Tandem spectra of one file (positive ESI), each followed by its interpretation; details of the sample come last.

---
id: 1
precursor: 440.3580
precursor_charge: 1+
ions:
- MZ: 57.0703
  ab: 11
  annotation: "C4H9+"
- MZ: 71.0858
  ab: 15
  annotation: "C5H11+"
- MZ: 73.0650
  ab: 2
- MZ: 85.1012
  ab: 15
  annotation: "C6H13+"
- MZ: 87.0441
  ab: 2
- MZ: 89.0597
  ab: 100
  annotation: "C4H9O2+"
- MZ: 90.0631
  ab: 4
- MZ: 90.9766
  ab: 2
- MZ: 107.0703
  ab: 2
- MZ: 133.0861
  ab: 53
  annotation: "C6H13O3+"
- MZ: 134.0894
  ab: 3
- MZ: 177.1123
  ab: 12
  annotation: "C8H17O4+"
- MZ: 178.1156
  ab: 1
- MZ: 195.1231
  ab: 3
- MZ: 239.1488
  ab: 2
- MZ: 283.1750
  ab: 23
  annotation: "C12H27O7+ (loss of C10H23N)"
- MZ: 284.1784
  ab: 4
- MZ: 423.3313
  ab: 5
  annotation: "C22H47O7+ (loss of NH3)"
Result: [M+NH4]+ of C22H46O7; a weak lead is CCCCCCCCCCOCCOCCOCCOCCOCCOCCO or something close to it. RT = 5.4 min.
Chance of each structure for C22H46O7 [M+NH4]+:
  CCCCCCCCCCOCCOCCOCCOCCOCCOCCO (63%)
  CC(C)CCCCCCCOCCOCCOCCOCCOCCOCCO (6%)
  other (31%)

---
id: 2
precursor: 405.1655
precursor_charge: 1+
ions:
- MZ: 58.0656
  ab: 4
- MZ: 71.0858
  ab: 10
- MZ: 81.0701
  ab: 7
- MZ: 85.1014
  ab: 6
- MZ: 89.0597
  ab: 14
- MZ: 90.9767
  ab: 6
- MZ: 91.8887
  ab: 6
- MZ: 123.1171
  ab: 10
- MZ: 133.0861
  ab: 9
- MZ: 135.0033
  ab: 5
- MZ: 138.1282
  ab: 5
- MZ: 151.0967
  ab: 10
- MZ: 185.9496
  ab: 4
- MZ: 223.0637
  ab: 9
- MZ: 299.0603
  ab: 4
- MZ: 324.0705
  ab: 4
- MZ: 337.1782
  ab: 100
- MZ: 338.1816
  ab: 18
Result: Low-mass fragments fit 151.0967 C6H15O4+, 138.1282 C9H16N+, 133.0861 C6H13O3+, 123.1171 C9H15+, 89.0597 C4H9O2+, 85.1014 C6H13+, 81.0701 C6H9+, 71.0858 C5H11+. RT = 5.7 min

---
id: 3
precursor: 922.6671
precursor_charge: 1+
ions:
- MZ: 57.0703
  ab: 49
  annotation: "C4H9+"
- MZ: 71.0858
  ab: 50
  annotation: "C5H11+"
- MZ: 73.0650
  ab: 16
  annotation: "C4H9O+"
- MZ: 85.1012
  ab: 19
  annotation: "C6H13+"
- MZ: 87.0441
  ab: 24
  annotation: "C4H7O2+"
- MZ: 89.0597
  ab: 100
  annotation: "C4H9O2+"
- MZ: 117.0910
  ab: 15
  annotation: "C6H13O2+"
- MZ: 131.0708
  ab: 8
  annotation: "C6H11O3+"
- MZ: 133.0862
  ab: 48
  annotation: "C6H13O3+"
- MZ: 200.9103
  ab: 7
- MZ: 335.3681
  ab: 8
  annotation: "C24H47+"
- MZ: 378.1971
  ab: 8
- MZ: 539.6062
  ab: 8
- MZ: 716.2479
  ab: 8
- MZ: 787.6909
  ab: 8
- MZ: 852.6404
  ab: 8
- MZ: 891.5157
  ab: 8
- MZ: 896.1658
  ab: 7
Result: [M+NH4]+ of C45H92O17; a weak lead is CCCCCCCCCCCCCOCCOCCOCCOCCOCCOCCOCCOCCOCCOCCOCCOCCOCCOCCOCCOCCO or something close to it. RT = 5.8 min.
Chance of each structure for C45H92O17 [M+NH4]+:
  CCCCCCCCCCCCCOCCOCCOCCOCCOCCOCCOCCOCCOCCOCCOCCOCCOCCOCCOCCOCCO (33%)
  CC(C)CCCCCCCCCCOCCOCCOCCOCCOCCOCCOCCOCCOCCOCCOCCOCCOCCOCCOCCOCCO (9%)
  other (58%)

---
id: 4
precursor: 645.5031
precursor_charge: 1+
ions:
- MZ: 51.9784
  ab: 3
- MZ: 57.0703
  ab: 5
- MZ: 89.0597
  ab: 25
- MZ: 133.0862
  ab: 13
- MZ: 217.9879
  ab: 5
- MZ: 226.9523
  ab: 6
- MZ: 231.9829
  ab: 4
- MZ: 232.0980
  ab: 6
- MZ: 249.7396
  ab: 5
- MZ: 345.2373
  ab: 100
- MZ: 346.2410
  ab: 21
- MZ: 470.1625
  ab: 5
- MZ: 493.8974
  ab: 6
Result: Low-mass fragments fit 133.0862 C6H13O3+, 89.0597 C4H9O2+. RT = 6.0 min

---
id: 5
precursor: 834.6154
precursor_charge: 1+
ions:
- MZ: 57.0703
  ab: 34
  annotation: "C4H9+"
- MZ: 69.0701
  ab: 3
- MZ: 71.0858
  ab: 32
  annotation: "C5H11+"
- MZ: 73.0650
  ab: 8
  annotation: "C4H9O+"
- MZ: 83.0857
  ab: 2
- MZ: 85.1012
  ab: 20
  annotation: "C6H13+"
- MZ: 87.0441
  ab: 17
  annotation: "C4H7O2+"
- MZ: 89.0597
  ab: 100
  annotation: "C4H9O2+"
- MZ: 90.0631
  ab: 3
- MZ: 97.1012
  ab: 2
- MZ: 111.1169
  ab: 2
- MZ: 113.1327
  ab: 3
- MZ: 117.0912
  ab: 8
  annotation: "C6H13O2+"
- MZ: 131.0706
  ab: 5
  annotation: "C6H11O3+"
- MZ: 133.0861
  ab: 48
  annotation: "C6H13O3+"
- MZ: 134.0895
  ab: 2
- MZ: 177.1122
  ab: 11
  annotation: "C8H17O4+"
- MZ: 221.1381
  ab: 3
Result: C41H88NO15+; most likely C41H84O15 as [M+NH4]+. No structure assigned. RT = 6.0 min.
Chance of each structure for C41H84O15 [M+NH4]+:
  CCCCCCCCCCCCCOCCOCCOCCOCCOCCOCCOCCOCCOCCOCCOCCOCCOCCOCCO (28%)
  CC(C)CCCCCCCCCCOCCOCCOCCOCCOCCOCCOCCOCCOCCOCCOCCOCCOCCOCCO (6%)
  other (66%)

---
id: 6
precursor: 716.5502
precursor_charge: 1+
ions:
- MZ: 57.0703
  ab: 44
  annotation: "C4H9+"
- MZ: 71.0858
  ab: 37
  annotation: "C5H11+"
- MZ: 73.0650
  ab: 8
  annotation: "C4H9O+"
- MZ: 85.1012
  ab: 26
  annotation: "C6H13+"
- MZ: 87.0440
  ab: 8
  annotation: "C4H7O2+"
- MZ: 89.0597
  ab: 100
  annotation: "C4H9O2+"
- MZ: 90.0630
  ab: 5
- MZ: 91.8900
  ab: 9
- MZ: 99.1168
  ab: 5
  annotation: "C7H15+"
- MZ: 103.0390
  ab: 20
  annotation: "C4H7O3+"
- MZ: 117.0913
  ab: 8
  annotation: "C6H13O2+"
- MZ: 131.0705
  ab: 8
  annotation: "C6H11O3+"
- MZ: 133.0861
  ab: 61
  annotation: "C6H13O3+"
- MZ: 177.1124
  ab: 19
  annotation: "C8H17O4+"
- MZ: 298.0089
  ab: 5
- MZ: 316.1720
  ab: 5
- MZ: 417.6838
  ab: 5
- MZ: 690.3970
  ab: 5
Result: [M+NH4]+ of C36H74O12; a weak lead is CCCCCCCCCCCCCCOCCOCCOCCOCCOCCOCCOCCOCCOCCOCCOCCO or something close to it. RT = 6.1 min.
Chance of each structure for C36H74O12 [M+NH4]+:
  CCCCCCCCCCCCCCOCCOCCOCCOCCOCCOCCOCCOCCOCCOCCOCCO (55%)
  other (45%)

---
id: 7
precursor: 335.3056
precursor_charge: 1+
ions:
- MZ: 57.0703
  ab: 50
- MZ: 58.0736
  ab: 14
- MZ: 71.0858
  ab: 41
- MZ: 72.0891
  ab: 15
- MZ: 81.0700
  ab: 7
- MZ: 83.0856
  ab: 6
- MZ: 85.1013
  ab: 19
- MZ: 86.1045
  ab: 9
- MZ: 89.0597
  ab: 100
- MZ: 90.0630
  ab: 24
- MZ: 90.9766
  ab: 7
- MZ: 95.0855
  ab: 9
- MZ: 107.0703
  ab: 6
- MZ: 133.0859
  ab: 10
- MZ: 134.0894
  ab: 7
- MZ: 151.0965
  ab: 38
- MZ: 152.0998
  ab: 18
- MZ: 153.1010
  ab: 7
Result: Low-mass fragments fit 133.0859 C6H13O3+, 107.0703 C4H11O3+, 95.0855 C7H11+, 89.0597 C4H9O2+, 85.1013 C6H13+, 83.0856 C6H11+, 81.0700 C6H9+, 71.0858 C5H11+, 57.0703 C4H9+. RT = 6.3 min

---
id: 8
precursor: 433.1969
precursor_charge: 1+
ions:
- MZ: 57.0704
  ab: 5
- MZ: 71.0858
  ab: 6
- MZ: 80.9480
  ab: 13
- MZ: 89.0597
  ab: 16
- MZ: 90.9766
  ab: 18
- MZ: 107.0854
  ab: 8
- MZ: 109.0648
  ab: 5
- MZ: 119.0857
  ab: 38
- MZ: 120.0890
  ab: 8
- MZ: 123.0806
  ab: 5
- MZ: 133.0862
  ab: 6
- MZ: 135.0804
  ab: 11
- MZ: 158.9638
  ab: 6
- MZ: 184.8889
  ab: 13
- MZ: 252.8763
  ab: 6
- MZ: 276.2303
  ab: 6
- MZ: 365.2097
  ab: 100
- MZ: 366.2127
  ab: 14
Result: Low-mass fragments fit 135.0804 C9H11O+, 133.0862 C6H13O3+, 123.0806 C8H11O+, 119.0857 C9H11+, 109.0648 C7H9O+, 107.0854 C8H11+, 89.0597 C4H9O2+, 71.0858 C5H11+. RT = 6.3 min

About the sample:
Sample origin: Homo sapiens
Acquired on: Q Exactive
Study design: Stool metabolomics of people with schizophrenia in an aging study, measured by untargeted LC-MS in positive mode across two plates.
Clinical group: schizophrenia
Method: positive mode, Q Exactive
Material: stool
Dataset: Schizophrenia and aging study
